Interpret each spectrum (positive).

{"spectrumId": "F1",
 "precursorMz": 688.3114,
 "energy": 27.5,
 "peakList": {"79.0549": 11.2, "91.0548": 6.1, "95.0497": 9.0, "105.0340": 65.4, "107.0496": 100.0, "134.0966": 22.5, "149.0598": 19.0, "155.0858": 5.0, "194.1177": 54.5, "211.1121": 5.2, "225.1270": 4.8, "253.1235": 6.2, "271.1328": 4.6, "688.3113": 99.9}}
Low-mass fragments fit 134.0966 C9H12N+, 107.0496 C7H7O+, 95.0497 C6H7O+. Ranked ion formulas (unconfirmed): C32H51NO13P+ (100% of fragment height). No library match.

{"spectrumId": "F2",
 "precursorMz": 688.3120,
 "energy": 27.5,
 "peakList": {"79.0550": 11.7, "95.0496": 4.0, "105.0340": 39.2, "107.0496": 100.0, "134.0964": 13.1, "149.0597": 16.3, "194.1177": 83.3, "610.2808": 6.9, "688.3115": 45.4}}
Low-mass fragments fit 134.0964 C9H12N+, 107.0496 C7H7O+. No confident formula. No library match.

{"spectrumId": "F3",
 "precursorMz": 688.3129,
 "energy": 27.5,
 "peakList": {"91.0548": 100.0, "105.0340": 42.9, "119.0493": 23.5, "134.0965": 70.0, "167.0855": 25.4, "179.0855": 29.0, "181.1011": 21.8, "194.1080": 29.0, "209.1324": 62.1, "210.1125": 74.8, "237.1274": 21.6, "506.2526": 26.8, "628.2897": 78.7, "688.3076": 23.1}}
Low-mass fragments fit 134.0965 C9H12N+, 91.0548 C7H7+. Commonly read as 91.0548 (benzyl or tropylium), though other structures fit. Ranked ion formulas (unconfirmed): C39H46NO10+ (95% of fragment height). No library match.

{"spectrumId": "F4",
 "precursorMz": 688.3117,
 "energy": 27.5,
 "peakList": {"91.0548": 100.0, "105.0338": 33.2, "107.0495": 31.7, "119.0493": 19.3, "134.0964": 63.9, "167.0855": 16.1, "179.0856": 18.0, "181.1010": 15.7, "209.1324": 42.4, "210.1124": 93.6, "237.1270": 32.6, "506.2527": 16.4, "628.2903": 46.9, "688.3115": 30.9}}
Mass differences fit C2H4O2 to 628.2903. Ranked ion formulas (unconfirmed): C39H46NO10+ (97% of fragment height). Top candidate: [M+H]+ of C39H45NO10. Assuming C39H46NO10+: fragments: 628.2903 C37H42NO8+, 506.2527 C30H36NO6+, 237.1270 C17H17O+, 210.1124 C11H16NO3+, 209.1324 C16H17+, 181.1010 C14H13+, 179.0856 C14H11+, 167.0855 C13H11+, 134.0964 C9H12N+, 119.0493 C8H7O+, 107.0495 C7H7O+, 105.0338 C7H5O+, 91.0548 C7H7+. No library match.

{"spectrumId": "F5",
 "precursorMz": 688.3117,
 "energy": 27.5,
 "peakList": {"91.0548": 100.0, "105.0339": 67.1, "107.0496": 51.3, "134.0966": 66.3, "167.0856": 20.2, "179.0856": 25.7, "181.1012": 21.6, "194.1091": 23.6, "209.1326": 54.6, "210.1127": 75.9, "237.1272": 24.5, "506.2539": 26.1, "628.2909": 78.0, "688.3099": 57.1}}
Mass differences fit C2H4O2 to 628.2909. Low-mass fragments fit 134.0966 C9H12N+, 107.0496 C7H7O+. No confident formula. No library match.

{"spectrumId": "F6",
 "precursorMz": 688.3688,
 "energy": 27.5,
 "peakList": {"103.0545": [5.2, "C8H7+"], "105.0702": [4.9, "C8H9+"], "107.0493": [21.8, "C7H7O+"], "116.0705": 3.9, "123.0442": [12.5, "C7H7O2+"], "131.0491": [37.3, "C9H7O+"], "134.0964": [100.0, "C9H12N+"], "150.0911": [17.0, "C9H12NO+"], "194.1177": [38.4, "C11H16NO2+"], "244.1187": 3.8, "628.3505": 19.0, "688.3677": [5.3, "C37H54NO11+ precursor"]}}
C37H54NO11+; most likely C37H53NO11 as [M+H]+. No structure assigned. Likely class: Prenol lipids. Confidence 0.73.

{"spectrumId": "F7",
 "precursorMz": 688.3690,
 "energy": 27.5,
 "peakList": {"91.0548": [79.6, "C7H7+"], "119.0493": [13.3, "C8H7O+"], "119.0857": [4.7, "C9H11+"], "121.1014": [4.7, "C9H13+"], "133.1013": [6.1, "C10H13+"], "134.0965": [18.7, "C9H12N+"], "149.0963": [6.1, "C10H13O+"], "151.1121": [6.3, "C10H15O+"], "181.1227": [4.6, "C11H17O2+"], "210.1125": [100.0, "C11H16NO3+"], "211.1151": 4.3, "688.3689": [61.2, "C37H54NO11+ precursor"]}}
Tentative composition C37H54NO11+. Confidence 0.62.

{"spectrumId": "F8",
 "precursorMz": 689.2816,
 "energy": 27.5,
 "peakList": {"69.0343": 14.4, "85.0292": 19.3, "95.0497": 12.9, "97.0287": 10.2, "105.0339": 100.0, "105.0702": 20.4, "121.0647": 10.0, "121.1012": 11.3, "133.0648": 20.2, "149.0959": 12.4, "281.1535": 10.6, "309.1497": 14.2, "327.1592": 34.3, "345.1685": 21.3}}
Low-mass fragments fit 149.0959 C10H13O+, 121.1012 C9H13+, 121.0647 C8H9O+, 105.0702 C8H9+, 97.0287 C5H5O2+, 95.0497 C6H7O+. Ranked ion formulas (unconfirmed): C35H45O14+ (84% of fragment height). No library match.

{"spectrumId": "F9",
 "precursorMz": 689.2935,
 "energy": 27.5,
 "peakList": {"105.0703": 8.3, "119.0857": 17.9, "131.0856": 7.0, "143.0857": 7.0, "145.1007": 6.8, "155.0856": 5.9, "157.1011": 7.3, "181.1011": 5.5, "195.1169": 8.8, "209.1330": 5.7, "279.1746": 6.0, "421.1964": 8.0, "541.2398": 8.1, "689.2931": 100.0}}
Low-mass fragments fit 157.1011 C12H13+, 155.0856 C12H11+, 143.0857 C11H11+, 131.0856 C10H11+, 119.0857 C9H11+, 105.0703 C8H9+. No confident formula. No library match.

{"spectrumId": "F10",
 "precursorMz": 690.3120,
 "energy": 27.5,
 "peakList": {"161.0959": [21.7, "C11H13O+"], "197.0960": [28.6, "C14H13O+"], "199.1115": [75.5, "C14H15O+"], "209.0960": [25.1, "C15H13O+"], "211.1120": [81.2, "C15H15O+"], "223.1121": [24.3, "C16H15O+"], "225.1270": [45.6, "C16H17O+"], "227.1064": [69.8, "C15H15O2+"], "253.1226": [32.4, "C17H17O2+"], "265.1588": [20.4, "C19H21O+"], "271.1325": [18.0, "C17H19O3+"], "311.1636": [18.1, "C20H23O3+"], "313.1432": [100.0, "C19H21O4+"], "373.1653": [39.1, "C21H25O6+"]}}
[M+NH4]+ of C35H44O13; a weak lead is Taxayunnansin A, CC(=O)OC1CC2OCC2(OC(C)=O)C2C(OC(C)=O)C3(C(C)(C)O)CC(O)C(C)=C3C(OC(=O)c3ccccc3)C(OC(C)=O)C12C or something close to it. Likely class: Prenol lipids. Confidence 0.52.
Structure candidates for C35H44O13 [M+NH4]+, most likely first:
16% Taxayunnansin A, CC(=O)OC1CC2OCC2(OC(C)=O)C2C(OC(C)=O)C3(C(C)(C)O)CC(O)C(C)=C3C(OC(=O)c3ccccc3)C(OC(C)=O)C12C
84% something else

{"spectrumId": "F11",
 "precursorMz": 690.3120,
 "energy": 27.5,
 "peakList": {"105.0340": [27.9, "C7H5O+"], "195.1167": [18.4, "C15H15+"], "207.1175": [16.8, "C16H15+"], "211.1118": [30.9, "C15H15O+"], "223.1118": [27.8, "C16H15O+"], "225.1270": [20.2, "C16H17O+"], "241.1225": [16.8, "C16H17O2+"], "253.1221": [23.1, "C17H17O2+"], "265.1584": [17.6, "C19H21O+"], "293.1528": 26.7, "311.1634": 17.3, "353.1730": 19.3, "373.1643": [100.0, "C21H25O6+"], "491.2283": [22.7, "C26H35O9+"]}}
[M+NH4]+ of C35H44O13; a weak lead is Taxayunnansin A, CC(=O)OC1CC2OCC2(OC(C)=O)C2C(OC(C)=O)C3(C(C)(C)O)CC(O)C(C)=C3C(OC(=O)c3ccccc3)C(OC(C)=O)C12C or something close to it. Likely class: Prenol lipids. Confidence 0.52.
Structure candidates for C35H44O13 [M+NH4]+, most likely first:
16% Taxayunnansin A, CC(=O)OC1CC2OCC2(OC(C)=O)C2C(OC(C)=O)C3(C(C)(C)O)CC(O)C(C)=C3C(OC(=O)c3ccccc3)C(OC(C)=O)C12C
84% something else

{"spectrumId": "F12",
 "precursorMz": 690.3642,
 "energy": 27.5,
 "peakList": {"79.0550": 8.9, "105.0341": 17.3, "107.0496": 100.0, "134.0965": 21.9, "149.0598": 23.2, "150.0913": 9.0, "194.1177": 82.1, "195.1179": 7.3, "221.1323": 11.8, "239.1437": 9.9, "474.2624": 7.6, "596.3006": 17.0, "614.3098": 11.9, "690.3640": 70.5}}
Low-mass fragments fit 150.0913 C9H12NO+, 134.0965 C9H12N+, 107.0496 C7H7O+. No confident formula. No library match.

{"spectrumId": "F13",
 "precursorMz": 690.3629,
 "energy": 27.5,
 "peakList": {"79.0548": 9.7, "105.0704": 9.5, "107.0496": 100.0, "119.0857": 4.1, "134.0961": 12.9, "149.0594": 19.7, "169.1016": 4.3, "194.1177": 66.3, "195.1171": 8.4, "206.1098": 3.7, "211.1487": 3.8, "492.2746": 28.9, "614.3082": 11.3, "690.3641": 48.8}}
Low-mass fragments fit 134.0961 C9H12N+, 107.0496 C7H7O+, 105.0704 C8H9+. No confident formula. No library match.

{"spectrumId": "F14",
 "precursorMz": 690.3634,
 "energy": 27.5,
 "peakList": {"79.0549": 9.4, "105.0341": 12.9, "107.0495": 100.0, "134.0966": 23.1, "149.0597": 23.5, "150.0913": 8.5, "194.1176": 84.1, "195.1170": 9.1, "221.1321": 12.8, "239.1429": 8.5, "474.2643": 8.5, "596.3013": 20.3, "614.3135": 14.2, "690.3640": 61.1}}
Ranked ion formulas (unconfirmed): C40H52NO9+ (91% of fragment height). Top candidate: [M+H]+ of C40H51NO9. Assuming C40H52NO9+: fragments: 614.3135 C37H44NO7+, 596.3013 C37H42NO6+, 474.2643 C30H36NO4+, 239.1429 C17H19O+, 221.1321 C17H17+, 195.1170 C15H15+, 194.1176 C11H16NO2+, 150.0913 C9H12NO+, 149.0597 C9H9O2+, 134.0966 C9H12N+, 107.0495 C7H7O+, 105.0341 C7H5O+, 79.0549 C6H7+. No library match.

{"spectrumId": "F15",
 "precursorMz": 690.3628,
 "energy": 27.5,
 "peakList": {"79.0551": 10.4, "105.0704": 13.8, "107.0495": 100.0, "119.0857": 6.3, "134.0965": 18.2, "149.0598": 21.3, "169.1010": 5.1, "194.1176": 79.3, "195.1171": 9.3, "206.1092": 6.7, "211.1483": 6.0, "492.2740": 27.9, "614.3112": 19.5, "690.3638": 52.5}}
Low-mass fragments fit 169.1010 C13H13+, 134.0965 C9H12N+, 119.0857 C9H11+, 107.0495 C7H7O+, 105.0704 C8H9+. Ranked ion formulas (unconfirmed): C40H52NO9+ (92% of fragment height). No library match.

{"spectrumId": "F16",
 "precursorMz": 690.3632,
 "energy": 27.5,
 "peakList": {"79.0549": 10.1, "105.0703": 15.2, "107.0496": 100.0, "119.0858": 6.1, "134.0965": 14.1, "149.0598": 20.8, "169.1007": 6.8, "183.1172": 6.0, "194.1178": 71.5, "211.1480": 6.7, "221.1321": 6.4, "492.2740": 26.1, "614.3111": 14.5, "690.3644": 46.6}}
Low-mass fragments fit 134.0965 C9H12N+, 119.0858 C9H11+, 107.0496 C7H7O+, 105.0703 C8H9+. Ranked ion formulas (unconfirmed): C40H52NO9+ (89% of fragment height). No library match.

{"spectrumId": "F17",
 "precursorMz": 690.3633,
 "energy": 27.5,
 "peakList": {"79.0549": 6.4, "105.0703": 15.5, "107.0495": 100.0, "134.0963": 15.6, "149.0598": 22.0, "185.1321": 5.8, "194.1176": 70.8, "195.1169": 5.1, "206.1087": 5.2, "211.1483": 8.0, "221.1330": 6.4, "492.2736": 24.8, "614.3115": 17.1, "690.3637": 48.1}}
Low-mass fragments fit 134.0963 C9H12N+, 107.0495 C7H7O+, 105.0703 C8H9+. Ranked ion formulas (unconfirmed): C40H52NO9+ (96% of fragment height). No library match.

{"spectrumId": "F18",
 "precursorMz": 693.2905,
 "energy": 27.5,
 "peakList": {"95.0495": [8.8, "C6H7O+"], "105.0339": [100.0, "C7H5O+"], "145.1010": [9.5, "C11H13+"], "181.1009": [11.8, "C14H13+"], "195.1170": [12.5, "C15H15+"], "207.1170": [13.6, "C16H15+"], "209.0960": [10.0, "C15H13O+"], "211.1117": [8.5, "C15H15O+"], "225.1281": [11.5, "C16H17O+"], "253.1217": [35.3, "C17H17O2+"], "265.1586": [9.3, "C19H21O+"], "293.1537": [14.7, "C20H21O2+"], "311.1645": [21.7, "C20H23O3+"], "693.2850": [9.3, "C38H45O12+ precursor"]}}
[M+H]+ of C38H44O12; a weak lead is CC(=O)OC1CC2OCC2(OC(C)=O)C2C(OC(=O)c3ccccc3)C3(C(C)(C)O)CC(O)C(C)=C3C(O)C(OC(=O)c3ccccc3)C12C or something close to it. Confidence 0.50.
Structure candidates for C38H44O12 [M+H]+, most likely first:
10% CC(=O)OC1CC2OCC2(OC(C)=O)C2C(OC(=O)c3ccccc3)C3(C(C)(C)O)CC(O)C(C)=C3C(O)C(OC(=O)c3ccccc3)C12C
90% something else

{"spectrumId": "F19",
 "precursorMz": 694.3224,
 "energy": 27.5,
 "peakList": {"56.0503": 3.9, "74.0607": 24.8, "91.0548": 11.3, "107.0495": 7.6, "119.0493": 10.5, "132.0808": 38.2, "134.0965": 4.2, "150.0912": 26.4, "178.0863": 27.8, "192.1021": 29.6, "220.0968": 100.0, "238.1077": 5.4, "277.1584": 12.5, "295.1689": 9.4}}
Low-mass fragments fit 150.0912 C9H12NO+, 132.0808 C9H10N+, 107.0495 C7H7O+. Ranked ion formulas (unconfirmed): C38H48NO11+ (79% of fragment height). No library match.

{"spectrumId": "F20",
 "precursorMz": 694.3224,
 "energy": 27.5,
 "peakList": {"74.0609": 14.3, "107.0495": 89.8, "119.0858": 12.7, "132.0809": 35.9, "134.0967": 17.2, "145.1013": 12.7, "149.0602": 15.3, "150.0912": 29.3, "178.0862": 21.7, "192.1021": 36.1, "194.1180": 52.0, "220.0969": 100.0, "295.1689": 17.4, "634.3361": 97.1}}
Low-mass fragments fit 150.0912 C9H12NO+, 145.1013 C11H13+, 134.0967 C9H12N+, 132.0809 C9H10N+, 119.0858 C9H11+, 107.0495 C7H7O+. Ranked ion formulas (unconfirmed): C38H48NO11+ (96% of fragment height). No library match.

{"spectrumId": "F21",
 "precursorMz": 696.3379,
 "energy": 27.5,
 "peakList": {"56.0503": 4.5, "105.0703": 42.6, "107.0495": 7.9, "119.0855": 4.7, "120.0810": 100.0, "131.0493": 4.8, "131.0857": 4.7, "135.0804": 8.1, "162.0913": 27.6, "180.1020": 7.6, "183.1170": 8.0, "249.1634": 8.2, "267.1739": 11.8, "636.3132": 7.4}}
Ranked ion formulas (unconfirmed): C38H50NO11+ (89% of fragment height). Assuming C38H50NO11+: assigned ions: 267.1739 C19H23O+, 249.1634 C19H21+, 183.1170 C14H15+, 180.1020 C10H14NO2+, 162.0913 C10H12NO+, 135.0804 C9H11O+, 131.0857 C10H11+, 131.0493 C9H7O+, 120.0810 C8H10N+, 119.0855 C9H11+, 107.0495 C7H7O+, 105.0703 C8H9+, 56.0503 C3H6N+. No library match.

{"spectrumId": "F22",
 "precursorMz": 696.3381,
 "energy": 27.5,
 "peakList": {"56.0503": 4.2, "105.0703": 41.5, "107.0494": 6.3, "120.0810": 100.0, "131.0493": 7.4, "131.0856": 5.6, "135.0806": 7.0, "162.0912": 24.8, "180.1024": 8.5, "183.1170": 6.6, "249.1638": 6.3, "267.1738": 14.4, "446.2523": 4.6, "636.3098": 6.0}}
Ranked ion formulas (unconfirmed): C38H50NO11+ (93% of fragment height). Assuming C38H50NO11+: fragment formulas: 267.1738 C19H23O+, 249.1638 C19H21+, 183.1170 C14H15+, 180.1024 C10H14NO2+, 162.0912 C10H12NO+, 135.0806 C9H11O+, 131.0856 C10H11+, 131.0493 C9H7O+, 120.0810 C8H10N+, 107.0494 C7H7O+, 105.0703 C8H9+, 56.0503 C3H6N+. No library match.

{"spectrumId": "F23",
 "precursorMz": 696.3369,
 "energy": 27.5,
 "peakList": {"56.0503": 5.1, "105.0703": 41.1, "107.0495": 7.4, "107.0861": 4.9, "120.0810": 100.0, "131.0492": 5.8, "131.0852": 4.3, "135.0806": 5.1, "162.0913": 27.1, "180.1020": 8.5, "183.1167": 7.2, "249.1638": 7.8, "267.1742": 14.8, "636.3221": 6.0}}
Low-mass fragments fit 135.0806 C9H11O+, 120.0810 C8H10N+, 107.0495 C7H7O+, 105.0703 C8H9+. Commonly read as 120.0810 (phenylalanine immonium), though other structures fit. Ranked ion formulas (unconfirmed): C38H50NO11+ (89% of fragment height). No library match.

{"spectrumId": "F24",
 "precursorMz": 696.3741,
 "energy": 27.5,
 "peakList": {"79.0550": [14.4, "C6H7+"], "88.0762": [12.1, "C4H10NO+"], "105.0701": [11.6, "C8H9+"], "107.0495": [100.0, "C7H7O+"], "133.1011": [11.2, "C10H13+"], "134.0966": [94.5, "C9H12N+"], "149.0597": [20.0, "C9H9O2+"], "194.1177": [86.8, "C11H16NO2+"], "263.1788": [14.6, "C20H23+"], "281.1902": [11.7, "C20H25O+"], "516.3127": [13.6, "C33H42NO4+"], "594.3477": 17.2, "636.3534": [28.7, "C37H50NO8+ (C2H4O2 lost)"], "696.3738": [25.3, "C39H54NO10+ precursor"]}}
[M+H]+ of C39H53NO10; a weak lead is 2'-desacetoxy-austrospicatine, C=C1C(OC(=O)CC(c2ccccc2)N(C)C)CC(OC(C)=O)C2(C)C1CC1CC(OC(C)=O)C(C)=C(C(OC(C)=O)C2OC(C)=O)C1(C)C or something close to it. Likely class: Prenol lipids. Confidence 0.50.
Structure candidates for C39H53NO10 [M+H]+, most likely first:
29% 2'-desacetoxy-austrospicatine, C=C1C(OC(=O)CC(c2ccccc2)N(C)C)CC(OC(C)=O)C2(C)C1CC1CC(OC(C)=O)C(C)=C(C(OC(C)=O)C2OC(C)=O)C1(C)C
18% C=C1C(OC(=O)CC(c2ccccc2)N(C)C)CCC2(C)C(OC(C)=O)C(OC(C)=O)C3=C(C)C(OC(C)=O)CC(C(OC(C)=O)C12)C3(C)C
53% something else

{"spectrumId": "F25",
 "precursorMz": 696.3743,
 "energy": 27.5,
 "peakList": {"79.0548": [11.4, "C6H7+"], "88.0762": [9.7, "C4H10NO+"], "105.0703": [9.8, "C8H9+"], "107.0495": [100.0, "C7H7O+"], "133.1011": [9.8, "C10H13+"], "134.0965": [89.6, "C9H12N+"], "149.0591": [17.1, "C9H9O2+"], "194.1177": [91.0, "C11H16NO2+"], "221.1328": [12.3, "C17H17+"], "263.1797": [14.5, "C20H23+"], "516.3138": 15.0, "594.3419": [24.9, "C35H48NO7+"], "636.3522": [36.3, "C37H50NO8+ (C2H4O2 lost)"], "696.3759": [22.2, "C39H54NO10+ precursor"]}}
[M+H]+ of C39H53NO10; a weak lead is 2'-desacetoxy-austrospicatine, C=C1C(OC(=O)CC(c2ccccc2)N(C)C)CC(OC(C)=O)C2(C)C1CC1CC(OC(C)=O)C(C)=C(C(OC(C)=O)C2OC(C)=O)C1(C)C or something close to it. Likely class: Prenol lipids. Confidence 0.50.
Structure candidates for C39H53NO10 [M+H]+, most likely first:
29% 2'-desacetoxy-austrospicatine, C=C1C(OC(=O)CC(c2ccccc2)N(C)C)CC(OC(C)=O)C2(C)C1CC1CC(OC(C)=O)C(C)=C(C(OC(C)=O)C2OC(C)=O)C1(C)C
18% C=C1C(OC(=O)CC(c2ccccc2)N(C)C)CCC2(C)C(OC(C)=O)C(OC(C)=O)C3=C(C)C(OC(C)=O)CC(C(OC(C)=O)C12)C3(C)C
53% something else

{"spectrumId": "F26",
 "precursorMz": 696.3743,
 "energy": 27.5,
 "peakList": {"93.0706": [39.9, "C7H9+"], "119.0857": [87.1, "C9H11+"], "131.0489": [85.2, "C9H7O+"], "143.0856": [65.4, "C11H11+"], "145.1013": [42.7, "C11H13+"], "157.1017": [48.2, "C12H13+"], "169.1013": [38.0, "C13H13+"], "183.1168": [57.5, "C14H15+"], "185.1324": [48.0, "C14H17+"], "263.1790": [71.8, "C20H23+"], "281.1897": [100.0, "C20H25O+"], "299.2005": [51.7, "C20H27O2+"], "341.2115": [74.4, "C22H29O3+"], "401.2314": 76.6}}
C39H54NO10+; most likely C39H53NO10 as [M+H]+. No structure assigned. Likely class: Prenol lipids. Confidence 0.75.
Structure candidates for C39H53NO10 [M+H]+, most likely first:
38% 2'-desacetoxy-austrospicatine, C=C1C(OC(=O)CC(c2ccccc2)N(C)C)CC(OC(C)=O)C2(C)C1CC1CC(OC(C)=O)C(C)=C(C(OC(C)=O)C2OC(C)=O)C1(C)C
4% C=C1C(OC(=O)CC(c2ccccc2)N(C)C)CCC2(C)C(OC(C)=O)C(OC(C)=O)C3=C(C)C(OC(C)=O)CC(C(OC(C)=O)C12)C3(C)C
58% something else

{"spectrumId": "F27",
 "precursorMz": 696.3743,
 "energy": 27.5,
 "peakList": {"79.0549": [10.0, "C6H7+"], "88.0763": [10.9, "C4H10NO+"], "107.0495": [100.0, "C7H7O+"], "119.0860": [14.1, "C9H11+"], "133.1013": [11.6, "C10H13+"], "134.0966": [87.1, "C9H12N+"], "149.0597": [18.9, "C9H9O2+"], "157.1012": [11.3, "C12H13+"], "194.1177": [84.3, "C11H16NO2+"], "263.1789": [14.0, "C20H23+"], "516.3099": [16.6, "C33H42NO4+"], "594.3428": [24.8, "C35H48NO7+"], "636.3533": [50.7, "C37H50NO8+ (C2H4O2 lost)"], "696.3759": [26.6, "C39H54NO10+ precursor"]}}
[M+H]+ of C39H53NO10; a weak lead is 2'-desacetoxy-austrospicatine, C=C1C(OC(=O)CC(c2ccccc2)N(C)C)CC(OC(C)=O)C2(C)C1CC1CC(OC(C)=O)C(C)=C(C(OC(C)=O)C2OC(C)=O)C1(C)C or something close to it. Likely class: Prenol lipids. Confidence 0.50.
Structure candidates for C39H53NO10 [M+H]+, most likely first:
29% 2'-desacetoxy-austrospicatine, C=C1C(OC(=O)CC(c2ccccc2)N(C)C)CC(OC(C)=O)C2(C)C1CC1CC(OC(C)=O)C(C)=C(C(OC(C)=O)C2OC(C)=O)C1(C)C
18% C=C1C(OC(=O)CC(c2ccccc2)N(C)C)CCC2(C)C(OC(C)=O)C(OC(C)=O)C3=C(C)C(OC(C)=O)CC(C(OC(C)=O)C12)C3(C)C
53% something else

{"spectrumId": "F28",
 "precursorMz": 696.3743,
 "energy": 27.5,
 "peakList": {"79.0548": [10.0, "C6H7+"], "88.0763": [9.9, "C4H10NO+"], "105.0700": [12.2, "C8H9+"], "107.0495": [100.0, "C7H7O+"], "119.0857": [10.5, "C9H11+"], "133.1012": [8.8, "C10H13+"], "134.0964": [94.9, "C9H12N+"], "149.0600": [19.3, "C9H9O2+"], "194.1176": [84.1, "C11H16NO2+"], "263.1786": 12.4, "516.3068": 16.6, "594.3431": [23.8, "C35H48NO7+"], "636.3534": [36.2, "C37H50NO8+ (C2H4O2 lost)"], "696.3707": [19.2, "C39H54NO10+ precursor"]}}
[M+H]+ of C39H53NO10; a weak lead is 2'-desacetoxy-austrospicatine, C=C1C(OC(=O)CC(c2ccccc2)N(C)C)CC(OC(C)=O)C2(C)C1CC1CC(OC(C)=O)C(C)=C(C(OC(C)=O)C2OC(C)=O)C1(C)C or something close to it. Likely class: Prenol lipids. Confidence 0.50.
Structure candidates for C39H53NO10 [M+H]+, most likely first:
29% 2'-desacetoxy-austrospicatine, C=C1C(OC(=O)CC(c2ccccc2)N(C)C)CC(OC(C)=O)C2(C)C1CC1CC(OC(C)=O)C(C)=C(C(OC(C)=O)C2OC(C)=O)C1(C)C
18% C=C1C(OC(=O)CC(c2ccccc2)N(C)C)CCC2(C)C(OC(C)=O)C(OC(C)=O)C3=C(C)C(OC(C)=O)CC(C(OC(C)=O)C12)C3(C)C
53% something else

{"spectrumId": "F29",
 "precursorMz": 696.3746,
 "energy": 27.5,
 "peakList": {"79.0549": [12.9, "C6H7+"], "88.0762": [9.2, "C4H10NO+"], "105.0701": [8.7, "C8H9+"], "107.0495": [100.0, "C7H7O+"], "119.0857": [11.1, "C9H11+"], "133.1012": [9.7, "C10H13+"], "134.0966": [80.6, "C9H12N+"], "149.0600": [19.5, "C9H9O2+"], "194.1177": [66.9, "C11H16NO2+"], "263.1794": [12.5, "C20H23+"], "281.1906": [10.9, "C20H25O+"], "516.3092": [10.5, "C30H44O7+•"], "594.3425": [18.4, "C35H48NO7+"], "636.3517": [22.5, "C37H50NO8+ (C2H4O2 lost)"]}}
[M+H]+ of C39H53NO10; a weak lead is 2'-desacetoxy-austrospicatine, C=C1C(OC(=O)CC(c2ccccc2)N(C)C)CC(OC(C)=O)C2(C)C1CC1CC(OC(C)=O)C(C)=C(C(OC(C)=O)C2OC(C)=O)C1(C)C or something close to it. Likely class: Prenol lipids. Confidence 0.50.
Structure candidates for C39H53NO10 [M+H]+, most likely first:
29% 2'-desacetoxy-austrospicatine, C=C1C(OC(=O)CC(c2ccccc2)N(C)C)CC(OC(C)=O)C2(C)C1CC1CC(OC(C)=O)C(C)=C(C(OC(C)=O)C2OC(C)=O)C1(C)C
18% C=C1C(OC(=O)CC(c2ccccc2)N(C)C)CCC2(C)C(OC(C)=O)C(OC(C)=O)C3=C(C)C(OC(C)=O)CC(C(OC(C)=O)C12)C3(C)C
53% something else

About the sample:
Study organism: Taxus wallichiana var. chinensis
MS platform: Q Exactive
Data set: Reference metabolome of Taxus wallichiana var. chinensis, several tissues, redundant spectra removed
